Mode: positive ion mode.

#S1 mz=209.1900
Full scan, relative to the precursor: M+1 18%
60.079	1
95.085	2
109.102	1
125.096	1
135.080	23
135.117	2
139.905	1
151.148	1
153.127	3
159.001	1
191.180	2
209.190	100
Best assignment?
Ion formula C14H25O+; adduct and structure open. Observed at 4.2 min. CE 23.

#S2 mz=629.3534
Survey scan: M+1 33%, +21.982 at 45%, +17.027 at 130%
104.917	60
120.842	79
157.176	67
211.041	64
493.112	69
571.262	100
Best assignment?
Ion formula probably C32H53O12+. This ion alone may not settle the call. Much of the strong signal is not assigned to this ion. Observed at 4.2 min. CE 23.

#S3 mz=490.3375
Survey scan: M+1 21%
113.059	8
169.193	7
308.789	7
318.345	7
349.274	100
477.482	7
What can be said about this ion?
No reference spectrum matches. Ranked ion formulas (unconfirmed): C25H48NO8+ (score 0.25, explains 42%). Observed at 4.1 min. CE 23.

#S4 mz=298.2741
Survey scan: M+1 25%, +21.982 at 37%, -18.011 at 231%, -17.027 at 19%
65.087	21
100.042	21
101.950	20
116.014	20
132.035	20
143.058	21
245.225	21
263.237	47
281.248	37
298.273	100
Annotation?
Ion formula C18H36NO2+; adduct and structure open. Observed at 4.2 min. CE 23.

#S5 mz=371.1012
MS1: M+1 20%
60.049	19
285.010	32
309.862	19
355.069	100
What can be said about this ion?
Likely siloxane background ion. A better scan would help confirm this. Observed at 4.1 min. CE 23.

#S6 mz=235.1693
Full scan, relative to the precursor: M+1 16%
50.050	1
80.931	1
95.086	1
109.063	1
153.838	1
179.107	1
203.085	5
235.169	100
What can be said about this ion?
Ion formula probably C15H23O2+. Observed at 4.1 min. CE 23.

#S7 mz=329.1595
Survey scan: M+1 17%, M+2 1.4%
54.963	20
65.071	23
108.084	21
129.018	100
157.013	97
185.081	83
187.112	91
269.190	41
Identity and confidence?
Ion formula probably C16H25O7+. Observed at 4.2 min. CE 23.
Chance of each structure for C16H26O8 [M+H-H2O]+: 6% CCCCOC(=O)CC(O)(CC(=O)OC(C)=O)C(=O)OCCCC; 4% CCCCOC(=O)CC(O)(CC(=O)OCCCC)C(=O)OC(C)=O; 90% not listed
Assigned peaks: m/z 129.018 C5H5O4+; m/z 157.013 C6H5O5+ (loss of C10H20O2); m/z 185.081 C9H13O4+ (loss of C7H12O3); m/z 187.112 C13H15O+ (loss of C3H10O6)

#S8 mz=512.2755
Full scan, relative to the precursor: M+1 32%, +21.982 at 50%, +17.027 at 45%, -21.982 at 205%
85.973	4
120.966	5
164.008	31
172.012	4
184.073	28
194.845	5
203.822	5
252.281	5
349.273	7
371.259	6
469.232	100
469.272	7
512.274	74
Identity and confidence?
Ion formula probably C24H44NNaO7P+. Observed at 4.1 min. CE 23.
Assigned peaks: m/z 164.008 C2H8NNaO4P+; m/z 349.273 C22H37O3+ (loss of C2H7NNaO4P); m/z 469.232 C22H39NaO7P+ (loss of C2H5N); m/z 512.274 C24H44NNaO7P+ precursor

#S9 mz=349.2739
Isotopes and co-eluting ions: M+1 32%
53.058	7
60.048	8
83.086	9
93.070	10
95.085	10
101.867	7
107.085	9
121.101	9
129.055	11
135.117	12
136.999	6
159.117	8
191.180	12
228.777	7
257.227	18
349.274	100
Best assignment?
Ion formula probably C22H37O3+. Observed at 4.1 min. CE 23.
Chance of each structure for C22H36O3 [M+H]+: 14% COC1CCC2C3CCC4CCCCC4(COC(C)=O)C3CCC12C; 10% CCOC(=O)C1(C)CCCC2(C)C3CCC4(C)CC3(CCC12)CC4O; 6% CCOC(=O)C1CCC2(C)C(CCC3C4CCC(O)C4(C)CCC32)C1; 6% CCOC(=O)C=C(C)C=CC1C(C)(O)CCC2C(C)(C)CCCC21C; 4% CCC(=O)OC1CCC2C3CCC4C(O)CCCC4(C)C3CCC12C; 60% not listed
Assigned peaks: m/z 83.086 C6H11+; m/z 93.070 C7H9+; m/z 95.085 C7H11+; m/z 107.085 C8H11+; m/z 121.101 C9H13+; m/z 129.055 C6H9O3+; m/z 135.117 C10H15+; m/z 159.117 C12H15+ (loss of C10H22O3); m/z 191.180 C14H23+ (loss of C8H14O3); m/z 257.227 C19H29+ (loss of C3H8O3); m/z 349.274 C22H37O3+ precursor

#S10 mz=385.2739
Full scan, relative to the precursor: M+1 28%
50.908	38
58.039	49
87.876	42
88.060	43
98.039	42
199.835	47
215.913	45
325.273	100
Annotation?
Ion formula probably C25H37O3+. A better scan would help confirm this. Much of the strong signal is not assigned to this ion. Observed at 4.0 min. CE 23.

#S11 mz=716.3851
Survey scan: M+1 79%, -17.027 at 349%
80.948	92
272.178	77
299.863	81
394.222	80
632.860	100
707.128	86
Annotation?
Ion formula probably C35H58NO14+. This ion alone may not settle the call. Much of the strong signal is not assigned to this ion. Observed at 4.0 min. CE 23.

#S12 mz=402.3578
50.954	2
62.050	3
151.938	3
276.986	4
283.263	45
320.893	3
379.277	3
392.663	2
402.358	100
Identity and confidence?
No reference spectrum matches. Ranked ion formulas (unconfirmed): C23H48NO4+ (score 0.24, explains 36%). Observed at 4.1 min. CE 23.

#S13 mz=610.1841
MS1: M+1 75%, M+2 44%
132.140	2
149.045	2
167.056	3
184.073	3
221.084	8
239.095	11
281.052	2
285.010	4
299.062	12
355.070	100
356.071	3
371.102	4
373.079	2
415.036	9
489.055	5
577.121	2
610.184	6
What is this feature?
Likely siloxane background ion. Observed at 4.2 min. CE 23.

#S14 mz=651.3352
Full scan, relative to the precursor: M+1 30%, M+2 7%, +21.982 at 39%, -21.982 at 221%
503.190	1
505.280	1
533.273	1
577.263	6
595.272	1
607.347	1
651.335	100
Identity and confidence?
Ion formula probably C32H52NaO12+. Observed at 4.2 min. CE 23.
Assigned peaks: m/z 505.280 C28H41O8+ (loss of C4H11NaO4); m/z 577.263 C28H42NaO11+ (loss of C4H10O); m/z 595.272 C28H44NaO12+ (loss of C4H8); m/z 607.347 C31H52NaO10+ (loss of CO2); m/z 651.335 C32H52NaO12+ precursor

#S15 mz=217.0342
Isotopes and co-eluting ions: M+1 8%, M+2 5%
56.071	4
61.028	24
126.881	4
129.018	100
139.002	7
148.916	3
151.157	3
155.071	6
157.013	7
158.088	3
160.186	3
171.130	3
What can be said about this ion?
Ion C8H9O7+, likely [M+H]+ of C8H8O7; structure open. Observed at 4.2 min. CE 23.
Chance of each structure for C8H10O8 [M+H-H2O]+: 10% Citric acid acetate, CC(=O)OC(CC(=O)O)(CC(=O)O)C(=O)O; 9% Acetyl citrate, CC(=O)OC(=O)CC(O)(CC(=O)O)C(=O)O; 4% 3-acetyloxycarbonyl-3-hydroxypentanedioic acid, CC(=O)OC(=O)C(O)(CC(=O)O)CC(=O)O; 77% not listed
Assigned peaks: m/z 61.028 C2H5O2+ (loss of C6H4O5); m/z 129.018 C5H5O4+ (loss of C3H4O3); m/z 157.013 C6H5O5+ (loss of C2H4O2)

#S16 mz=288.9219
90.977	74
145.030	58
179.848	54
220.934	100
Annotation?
Likely inorganic or metal-containing ion. Observed at 4.2 min. CE 23.

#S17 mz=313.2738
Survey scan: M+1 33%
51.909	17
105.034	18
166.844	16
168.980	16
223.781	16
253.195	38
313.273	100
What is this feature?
Ion formula probably C19H37O3+. A better scan would help confirm this. Observed at 4.2 min. CE 23.

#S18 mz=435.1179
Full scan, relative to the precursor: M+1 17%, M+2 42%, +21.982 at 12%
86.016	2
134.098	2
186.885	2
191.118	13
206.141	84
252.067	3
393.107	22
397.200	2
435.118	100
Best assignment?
[M+H]+ of C18H19ClN6O5, probably CCN(CC)c1ccc(N=Nc2c(Cl)cc([N+](=O)[O-])cc2[N+](=O)[O-])c(NC(C)=O)c1. Likely class: Benzene and substituted derivatives. Observed at 4.1 min. CE 23.
Chance of each structure for C18H19ClN6O5 [M+H]+: 79% CCN(CC)c1ccc(N=Nc2c(Cl)cc([N+](=O)[O-])cc2[N+](=O)[O-])c(NC(C)=O)c1; 21% not listed
Assigned peaks: m/z 191.118 C11H15N2O+; m/z 206.141 C12H18N2O+•; m/z 393.107 C16H18ClN6O4+ (loss of C2H2O); m/z 435.118 C18H20ClN6O5+ precursor

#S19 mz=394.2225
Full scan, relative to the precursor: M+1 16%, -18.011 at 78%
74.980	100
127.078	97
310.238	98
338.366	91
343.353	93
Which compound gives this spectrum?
Ion formula probably C21H32NO6+. This ion alone may not settle the call. Observed at 4.2 min. CE 23.

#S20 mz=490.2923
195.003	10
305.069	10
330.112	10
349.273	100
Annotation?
Ion formula probably C24H45NO7P+. The spectrum may be mixed. Observed at 4.1 min. CE 23.
Assigned peaks: m/z 349.273 C22H37O3+ (loss of C2H8NO4P)

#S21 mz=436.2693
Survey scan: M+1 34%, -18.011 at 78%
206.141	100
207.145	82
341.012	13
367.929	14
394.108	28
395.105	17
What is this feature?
Ion formula probably C24H38NO6+. A better scan would help confirm this. Observed at 4.1 min. CE 23.

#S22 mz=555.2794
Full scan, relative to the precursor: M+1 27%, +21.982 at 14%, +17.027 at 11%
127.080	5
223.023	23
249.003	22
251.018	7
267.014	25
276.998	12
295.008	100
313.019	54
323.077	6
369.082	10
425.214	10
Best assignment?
Ion formula probably C28H43O11+. Observed at 4.2 min. CE 23.
Assigned peaks: m/z 223.023 C10H7O6+; m/z 251.018 C11H7O7+; m/z 267.014 C11H7O8+; m/z 295.008 C12H7O9+; m/z 313.019 C12H9O10+; m/z 323.077 C15H15O8+; m/z 369.082 C16H17O10+ (loss of C12H26O)

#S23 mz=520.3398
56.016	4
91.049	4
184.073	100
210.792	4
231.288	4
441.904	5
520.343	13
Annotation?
Probably LPC 18:2, C26H50NO7P, as [M+H]+. Observed at 4.1 min. CE 23.
Assigned peaks: m/z 184.073 C5H15NO4P+; m/z 520.343 C26H51NO7P+ precursor

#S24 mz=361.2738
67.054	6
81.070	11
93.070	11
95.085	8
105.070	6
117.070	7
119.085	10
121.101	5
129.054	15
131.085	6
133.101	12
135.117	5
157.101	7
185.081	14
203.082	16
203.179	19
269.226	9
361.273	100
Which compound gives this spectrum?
Tentatively the lipid MG 20:4 (C23H38O4, [M+H-H2O]+). The spectrum may be mixed. Observed at 4.1 min. CE 23.
Assigned peaks: m/z 67.054 C5H7+; m/z 81.070 C6H9+; m/z 93.070 C7H9+; m/z 95.085 C7H11+; m/z 105.070 C8H9+; m/z 117.070 C9H9+; m/z 119.085 C9H11+; m/z 121.101 C9H13+; m/z 129.054 C6H9O3+; m/z 131.085 C10H11+; m/z 133.101 C10H13+; m/z 135.117 C10H15+; m/z 157.101 C12H13+; m/z 203.179 C15H23+ (loss of C8H14O3); m/z 269.226 C20H29+ (loss of C3H8O3); m/z 361.273 C23H37O3+ precursor

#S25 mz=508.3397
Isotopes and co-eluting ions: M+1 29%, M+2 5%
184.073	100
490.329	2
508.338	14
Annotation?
Probably LPC 17:1, C25H50NO7P, as [M+H]+. Observed at 4.2 min. CE 23.
Assigned peaks: m/z 184.073 C5H15NO4P+; m/z 508.338 C25H51NO7P+ precursor

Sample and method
Organism: Homo sapiens
Acquired on: Thermo Orbitrap Exploris 240
Sample metadata: material: cultured fibroblast cells; strain: HFF-hTERT fibroblasts; time: 72 hours post infection; treatment: HCMV infection (TB40/E-GFP); chromatography: Reversed phase; Phenomenex Kinetex C18 (100 x 2.1mm,2.6um)
Data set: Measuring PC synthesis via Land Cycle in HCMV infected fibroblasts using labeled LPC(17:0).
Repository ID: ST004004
